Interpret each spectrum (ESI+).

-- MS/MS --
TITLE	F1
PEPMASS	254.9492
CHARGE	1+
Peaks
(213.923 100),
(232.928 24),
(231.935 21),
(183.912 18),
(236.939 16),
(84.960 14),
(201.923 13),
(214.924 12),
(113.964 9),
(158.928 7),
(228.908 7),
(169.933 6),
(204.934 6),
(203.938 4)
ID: Likely inorganic or metal-containing ion. Confidence 0.80. tR 4.1 min.

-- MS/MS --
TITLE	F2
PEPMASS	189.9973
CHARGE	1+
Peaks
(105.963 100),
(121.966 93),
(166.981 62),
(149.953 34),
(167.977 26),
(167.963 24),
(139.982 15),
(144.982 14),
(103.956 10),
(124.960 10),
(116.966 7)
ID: Likely inorganic or metal-containing ion. Confidence 0.80. tR 3.8 min.

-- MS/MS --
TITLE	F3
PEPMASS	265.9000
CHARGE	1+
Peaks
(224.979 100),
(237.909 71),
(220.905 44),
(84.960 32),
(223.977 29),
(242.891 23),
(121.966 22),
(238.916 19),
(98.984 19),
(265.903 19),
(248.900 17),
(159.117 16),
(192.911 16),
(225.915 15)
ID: Likely inorganic or metal-containing ion. Confidence 0.80. tR 3.7 min.

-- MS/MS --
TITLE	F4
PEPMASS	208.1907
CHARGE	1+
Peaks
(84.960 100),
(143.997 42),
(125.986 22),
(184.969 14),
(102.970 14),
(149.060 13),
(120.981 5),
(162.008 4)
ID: Best ion formula, uncertain: C10H26NO3+. This spectrum alone may not be enough to confirm it. Some main peaks are unassigned, so the spectrum may be mixed. tR 4.1 min.

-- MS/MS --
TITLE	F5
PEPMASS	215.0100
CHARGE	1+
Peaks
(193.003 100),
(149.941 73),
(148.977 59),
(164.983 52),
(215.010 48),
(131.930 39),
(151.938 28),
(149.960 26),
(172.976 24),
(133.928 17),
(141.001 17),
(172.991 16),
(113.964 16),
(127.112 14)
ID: Likely inorganic or metal-containing ion. This scan alone may not settle the call. Confidence 0.78. tR 4.2 min.

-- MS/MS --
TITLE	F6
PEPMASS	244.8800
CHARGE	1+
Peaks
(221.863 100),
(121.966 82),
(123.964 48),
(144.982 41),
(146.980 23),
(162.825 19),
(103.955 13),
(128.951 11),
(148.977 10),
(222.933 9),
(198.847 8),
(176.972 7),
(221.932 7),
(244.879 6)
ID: Likely inorganic or metal-containing ion. Confidence 0.80. tR 3.9 min.

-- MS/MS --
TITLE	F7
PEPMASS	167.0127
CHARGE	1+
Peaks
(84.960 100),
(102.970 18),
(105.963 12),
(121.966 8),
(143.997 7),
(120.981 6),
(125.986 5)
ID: Likely inorganic or metal-containing ion. Confidence 0.80. tR 3.8 min.

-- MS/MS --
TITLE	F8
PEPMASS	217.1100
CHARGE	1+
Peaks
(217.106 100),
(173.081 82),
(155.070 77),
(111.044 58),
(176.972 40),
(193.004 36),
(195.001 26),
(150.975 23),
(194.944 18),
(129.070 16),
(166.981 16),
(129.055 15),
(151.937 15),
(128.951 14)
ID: Unassigned. tR 4.2 min.

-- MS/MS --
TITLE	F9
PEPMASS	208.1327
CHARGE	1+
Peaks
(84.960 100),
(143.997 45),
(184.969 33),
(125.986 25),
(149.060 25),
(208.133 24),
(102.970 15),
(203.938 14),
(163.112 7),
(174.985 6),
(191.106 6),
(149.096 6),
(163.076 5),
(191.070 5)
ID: Best ion formula, uncertain: C12H18NO2+. This spectrum alone may not be enough to confirm it. Some main peaks are unassigned, so the spectrum may be mixed. tR 3.9 min.

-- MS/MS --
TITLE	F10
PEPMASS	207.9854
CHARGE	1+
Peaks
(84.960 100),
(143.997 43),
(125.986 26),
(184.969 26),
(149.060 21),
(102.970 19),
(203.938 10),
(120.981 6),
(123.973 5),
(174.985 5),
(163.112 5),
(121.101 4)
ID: Likely inorganic or metal-containing ion. Confidence 0.80. tR 4.0 min.

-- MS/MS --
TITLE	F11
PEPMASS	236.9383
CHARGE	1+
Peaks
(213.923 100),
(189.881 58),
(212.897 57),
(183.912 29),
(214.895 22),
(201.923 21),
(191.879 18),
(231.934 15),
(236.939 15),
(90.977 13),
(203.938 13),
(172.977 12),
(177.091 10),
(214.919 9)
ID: Likely inorganic or metal-containing ion. Confidence 0.80. tR 4.1 min.

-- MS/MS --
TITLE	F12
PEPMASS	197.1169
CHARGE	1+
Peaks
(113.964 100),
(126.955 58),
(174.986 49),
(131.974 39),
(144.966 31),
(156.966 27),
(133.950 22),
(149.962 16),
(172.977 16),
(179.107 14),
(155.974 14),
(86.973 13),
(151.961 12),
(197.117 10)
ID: Ion C11H17O3+, likely [M+H]+ of C11H16O3; structure open. Some main peaks are unassigned, so the spectrum may be mixed. tR 3.9 min.

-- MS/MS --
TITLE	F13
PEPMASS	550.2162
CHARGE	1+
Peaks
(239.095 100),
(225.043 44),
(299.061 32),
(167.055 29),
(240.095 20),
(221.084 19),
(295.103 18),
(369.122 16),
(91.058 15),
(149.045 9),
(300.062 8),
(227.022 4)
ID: Likely siloxane background ion. Confidence 0.95. tR 3.8 min.

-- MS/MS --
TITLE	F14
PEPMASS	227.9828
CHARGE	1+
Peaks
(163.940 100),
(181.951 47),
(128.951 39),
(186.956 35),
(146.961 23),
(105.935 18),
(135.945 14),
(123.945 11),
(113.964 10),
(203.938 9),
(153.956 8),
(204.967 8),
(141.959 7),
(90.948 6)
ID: Likely inorganic or metal-containing ion. Confidence 0.80. tR 4.0 min.

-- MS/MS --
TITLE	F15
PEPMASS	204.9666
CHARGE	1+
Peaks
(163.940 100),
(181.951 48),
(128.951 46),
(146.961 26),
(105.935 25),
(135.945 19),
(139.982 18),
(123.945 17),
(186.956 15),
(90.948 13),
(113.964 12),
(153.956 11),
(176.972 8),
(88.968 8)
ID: Likely inorganic or metal-containing ion. Confidence 0.80. tR 3.8 min.

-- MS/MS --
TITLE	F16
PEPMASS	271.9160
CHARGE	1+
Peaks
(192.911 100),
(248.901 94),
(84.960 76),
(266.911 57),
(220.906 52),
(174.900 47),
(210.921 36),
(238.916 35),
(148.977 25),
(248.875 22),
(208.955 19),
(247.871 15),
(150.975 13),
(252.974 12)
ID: Likely inorganic or metal-containing ion. Confidence 0.80. tR 3.8 min.

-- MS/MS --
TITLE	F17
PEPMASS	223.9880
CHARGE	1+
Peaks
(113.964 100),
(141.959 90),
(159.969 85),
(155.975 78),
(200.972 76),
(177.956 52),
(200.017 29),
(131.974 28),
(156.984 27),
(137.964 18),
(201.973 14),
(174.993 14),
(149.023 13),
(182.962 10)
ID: Likely inorganic or metal-containing ion. Confidence 0.80. tR 3.9 min.

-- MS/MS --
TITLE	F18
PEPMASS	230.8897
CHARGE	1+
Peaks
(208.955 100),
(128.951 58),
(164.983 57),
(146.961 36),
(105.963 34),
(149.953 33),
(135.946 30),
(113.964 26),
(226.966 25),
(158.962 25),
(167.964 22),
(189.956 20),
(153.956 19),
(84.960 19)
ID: Likely inorganic or metal-containing ion. Confidence 0.80. tR 3.7 min.

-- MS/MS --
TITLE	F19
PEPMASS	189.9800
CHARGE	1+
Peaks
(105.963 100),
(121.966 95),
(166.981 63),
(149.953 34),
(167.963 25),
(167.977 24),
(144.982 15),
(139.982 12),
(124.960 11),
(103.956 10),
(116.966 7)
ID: Likely inorganic or metal-containing ion. Confidence 0.80. tR 3.9 min.

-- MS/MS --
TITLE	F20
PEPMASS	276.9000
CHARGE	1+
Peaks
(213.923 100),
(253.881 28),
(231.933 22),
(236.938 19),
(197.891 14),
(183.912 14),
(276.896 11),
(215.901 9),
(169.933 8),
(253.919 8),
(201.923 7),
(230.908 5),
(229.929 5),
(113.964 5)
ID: Likely inorganic or metal-containing ion. Confidence 0.80. tR 4.3 min.

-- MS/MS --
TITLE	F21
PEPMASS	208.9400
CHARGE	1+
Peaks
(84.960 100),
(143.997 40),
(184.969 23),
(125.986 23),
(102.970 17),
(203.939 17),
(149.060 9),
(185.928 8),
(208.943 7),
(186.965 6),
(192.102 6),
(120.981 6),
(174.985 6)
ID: Likely inorganic or metal-containing ion. Confidence 0.80. tR 3.7 min.

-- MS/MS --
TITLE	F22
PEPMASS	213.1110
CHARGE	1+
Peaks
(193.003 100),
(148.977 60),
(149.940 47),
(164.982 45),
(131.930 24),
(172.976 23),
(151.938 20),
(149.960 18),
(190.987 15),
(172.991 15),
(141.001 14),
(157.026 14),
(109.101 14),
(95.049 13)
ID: Unknown. tR 4.1 min.

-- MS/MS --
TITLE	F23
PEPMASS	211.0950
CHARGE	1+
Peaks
(149.060 100) (C9H9O2+ loss of C2H6O2),
(128.951 94),
(105.034 78) (C7H5O+),
(146.961 57),
(192.102 49),
(165.091 48) (C10H13O2+ loss of CH2O2),
(151.075 48) (C9H11O2+ loss of C2H4O2),
(193.930 44),
(113.964 43),
(88.953 40),
(193.085 38) (C11H13O3+ loss of H2O),
(123.081 34) (C8H11O+ loss of C3H4O3),
(211.096 30) (C11H15O4+ precursor),
(151.039 29) (C8H7O3+ loss of C3H8O)
ID: Best ion formula, uncertain: C11H15O4+. This spectrum alone may not be enough to confirm it. Confidence 0.79. tR 4.1 min.
Chance of each structure for C11H14O4 [M+H]+: 2-(2-Hydroxyethoxy)ethyl benzoate, O=C(OCCOCCO)c1ccccc1 (0.40); other (0.60)

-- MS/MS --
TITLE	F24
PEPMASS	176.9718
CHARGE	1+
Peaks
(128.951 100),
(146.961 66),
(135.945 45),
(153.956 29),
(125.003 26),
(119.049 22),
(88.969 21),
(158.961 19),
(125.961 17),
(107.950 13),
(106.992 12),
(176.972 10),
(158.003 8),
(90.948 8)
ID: Likely inorganic or metal-containing ion. Confidence 0.80. tR 3.6 min.

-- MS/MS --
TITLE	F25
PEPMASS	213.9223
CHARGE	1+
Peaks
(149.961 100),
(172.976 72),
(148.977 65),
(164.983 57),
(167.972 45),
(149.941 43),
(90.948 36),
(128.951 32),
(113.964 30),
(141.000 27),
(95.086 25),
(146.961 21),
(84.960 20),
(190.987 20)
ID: Unassigned. tR 3.7 min.

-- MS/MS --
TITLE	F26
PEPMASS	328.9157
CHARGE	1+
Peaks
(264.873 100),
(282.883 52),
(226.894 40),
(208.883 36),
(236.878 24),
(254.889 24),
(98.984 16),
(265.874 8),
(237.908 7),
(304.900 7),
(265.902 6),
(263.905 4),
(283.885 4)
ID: Likely inorganic or metal-containing ion. Confidence 0.80. tR 4.0 min.

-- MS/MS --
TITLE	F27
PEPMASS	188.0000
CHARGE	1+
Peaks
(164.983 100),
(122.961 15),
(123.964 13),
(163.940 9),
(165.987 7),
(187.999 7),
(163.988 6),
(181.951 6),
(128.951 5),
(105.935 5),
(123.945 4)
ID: Likely inorganic or metal-containing ion. Confidence 0.80. tR 4.3 min.

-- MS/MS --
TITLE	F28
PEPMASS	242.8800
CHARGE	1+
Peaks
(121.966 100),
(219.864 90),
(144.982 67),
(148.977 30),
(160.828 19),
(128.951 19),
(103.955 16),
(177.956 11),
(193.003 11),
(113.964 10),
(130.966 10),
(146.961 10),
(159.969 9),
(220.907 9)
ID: Likely inorganic or metal-containing ion. Confidence 0.80. tR 3.8 min.

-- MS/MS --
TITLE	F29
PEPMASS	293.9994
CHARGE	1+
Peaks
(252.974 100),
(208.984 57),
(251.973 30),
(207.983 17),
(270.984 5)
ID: Likely inorganic or metal-containing ion. Confidence 0.80. tR 3.8 min.

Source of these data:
MS platform: Q Exactive
Run type: blank
Data set: ONR RatStudy
MassIVE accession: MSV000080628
